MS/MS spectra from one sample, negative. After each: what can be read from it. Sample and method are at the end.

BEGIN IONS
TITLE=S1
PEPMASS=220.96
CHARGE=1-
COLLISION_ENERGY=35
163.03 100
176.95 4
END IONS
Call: Ion formula C8H5Cl2O3-; adduct and structure open. The selected precursor is its M+2 isotope peak. Observed at 1.2 min.

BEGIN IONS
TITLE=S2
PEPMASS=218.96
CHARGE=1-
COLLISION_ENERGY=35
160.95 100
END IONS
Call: Tentative composition C8H5Cl2O3-. Observed at 1.3 min.

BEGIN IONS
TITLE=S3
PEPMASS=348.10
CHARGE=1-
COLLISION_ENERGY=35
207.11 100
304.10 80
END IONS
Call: Tentatively Ampicillin, CC1(C)SC2C(NC(=O)C(N)c3ccccc3)C(=O)N2C1C(=O)O or a related isomer (C16H19N3O4S, [M-H]-). A better scan would help confirm this. Confidence 0.56. Observed at 1.3 min.
Possible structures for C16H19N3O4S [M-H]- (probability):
- Ampicillin, CC1(C)SC2C(NC(=O)C(N)c3ccccc3)C(=O)N2C1C(=O)O (0.56)
- CC1(C)SC2CN(NC(=O)Cc3ccccc3)C(=O)N2C1C(=O)O (0.06)
- Penicillin T, CC1(C)SC2C(NC(=O)Cc3ccc(N)cc3)C(=O)N2C1C(=O)O (0.06)
- cephradine, CC1=C(C(=O)O)N2C(=O)C(NC(=O)C(N)C3=CCC=CC3)C2SC1 (0.04)
- something else (0.28)

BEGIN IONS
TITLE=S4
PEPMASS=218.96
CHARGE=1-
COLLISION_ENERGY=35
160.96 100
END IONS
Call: Ion formula C8H5Cl2O3-; adduct and structure open. Observed at 1.3 min.

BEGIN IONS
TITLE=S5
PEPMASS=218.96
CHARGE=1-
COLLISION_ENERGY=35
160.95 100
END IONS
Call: [M-H]- of C8H6Cl2O3; best candidate, uncertain: 2,4-Dichlorophenoxyacetic acid, O=C(O)COc1ccc(Cl)cc1Cl. Observed at 1.3 min.

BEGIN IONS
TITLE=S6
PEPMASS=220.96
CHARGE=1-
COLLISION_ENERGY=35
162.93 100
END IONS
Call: Tentative composition C8H5Cl2O3-. The selected precursor is its M+2 isotope peak. Observed at 1.3 min.

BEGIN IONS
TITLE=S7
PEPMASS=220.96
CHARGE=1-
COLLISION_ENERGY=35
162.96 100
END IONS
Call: Ion formula C8H5Cl2O3-; adduct and structure open. The selected precursor is its M+2 isotope peak. Observed at 1.3 min.

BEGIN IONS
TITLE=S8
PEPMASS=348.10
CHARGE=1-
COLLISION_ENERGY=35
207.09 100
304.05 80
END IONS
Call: Tentatively Ampicillin, CC1(C)SC2C(NC(=O)C(N)c3ccccc3)C(=O)N2C1C(=O)O or a related isomer (C16H19N3O4S, [M-H]-). A better scan would help confirm this. Confidence 0.56. Observed at 1.4 min.
Possible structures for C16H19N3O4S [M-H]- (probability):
- Ampicillin, CC1(C)SC2C(NC(=O)C(N)c3ccccc3)C(=O)N2C1C(=O)O (0.56)
- CC1(C)SC2CN(NC(=O)Cc3ccccc3)C(=O)N2C1C(=O)O (0.06)
- Penicillin T, CC1(C)SC2C(NC(=O)Cc3ccc(N)cc3)C(=O)N2C1C(=O)O (0.06)
- cephradine, CC1=C(C(=O)O)N2C(=O)C(NC(=O)C(N)C3=CCC=CC3)C2SC1 (0.04)
- something else (0.28)

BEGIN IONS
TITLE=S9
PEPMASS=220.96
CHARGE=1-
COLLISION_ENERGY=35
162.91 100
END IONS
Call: Ion formula C8H5Cl2O3-; adduct and structure open. The selected precursor is its M+2 isotope peak. Observed at 1.4 min.

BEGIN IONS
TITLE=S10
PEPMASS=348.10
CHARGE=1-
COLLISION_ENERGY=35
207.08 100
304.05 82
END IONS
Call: Tentatively Ampicillin, CC1(C)SC2C(NC(=O)C(N)c3ccccc3)C(=O)N2C1C(=O)O or a related isomer (C16H19N3O4S, [M-H]-). A better scan would help confirm this. Confidence 0.56. Observed at 1.3 min.
Possible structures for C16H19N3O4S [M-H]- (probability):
- Ampicillin, CC1(C)SC2C(NC(=O)C(N)c3ccccc3)C(=O)N2C1C(=O)O (0.56)
- CC1(C)SC2CN(NC(=O)Cc3ccccc3)C(=O)N2C1C(=O)O (0.06)
- Penicillin T, CC1(C)SC2C(NC(=O)Cc3ccc(N)cc3)C(=O)N2C1C(=O)O (0.06)
- cephradine, CC1=C(C(=O)O)N2C(=O)C(NC(=O)C(N)C3=CCC=CC3)C2SC1 (0.04)
- something else (0.28)

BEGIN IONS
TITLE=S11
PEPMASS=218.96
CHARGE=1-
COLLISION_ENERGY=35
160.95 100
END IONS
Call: Ion formula C8H5Cl2O3-; adduct and structure open. Observed at 1.4 min.

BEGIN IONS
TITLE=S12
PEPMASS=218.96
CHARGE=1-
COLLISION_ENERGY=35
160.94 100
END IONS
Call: Ion formula C8H5Cl2O3-; adduct and structure open. A better scan would help confirm this. Observed at 1.3 min.

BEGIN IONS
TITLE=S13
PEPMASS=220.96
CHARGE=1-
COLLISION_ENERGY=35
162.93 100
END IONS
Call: Tentative composition C8H5Cl2O3-. The selected precursor is its M+2 isotope peak. Observed at 1.3 min.

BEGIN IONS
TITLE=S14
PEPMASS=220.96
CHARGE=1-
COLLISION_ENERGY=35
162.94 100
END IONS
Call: Ion formula C8H5Cl2O3-; adduct and structure open. The selected precursor is its M+2 isotope peak. Observed at 1.3 min.

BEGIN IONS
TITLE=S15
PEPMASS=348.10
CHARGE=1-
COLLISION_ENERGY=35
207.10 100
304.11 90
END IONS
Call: Tentatively Ampicillin, CC1(C)SC2C(NC(=O)C(N)c3ccccc3)C(=O)N2C1C(=O)O or a related isomer (C16H19N3O4S, [M-H]-). A better scan would help confirm this. Confidence 0.56. Observed at 1.2 min.
Possible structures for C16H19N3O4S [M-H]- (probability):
- Ampicillin, CC1(C)SC2C(NC(=O)C(N)c3ccccc3)C(=O)N2C1C(=O)O (0.56)
- CC1(C)SC2CN(NC(=O)Cc3ccccc3)C(=O)N2C1C(=O)O (0.06)
- Penicillin T, CC1(C)SC2C(NC(=O)Cc3ccc(N)cc3)C(=O)N2C1C(=O)O (0.06)
- cephradine, CC1=C(C(=O)O)N2C(=O)C(NC(=O)C(N)C3=CCC=CC3)C2SC1 (0.04)
- something else (0.28)

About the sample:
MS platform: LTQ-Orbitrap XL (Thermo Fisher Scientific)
Sample: a blank or control run
Data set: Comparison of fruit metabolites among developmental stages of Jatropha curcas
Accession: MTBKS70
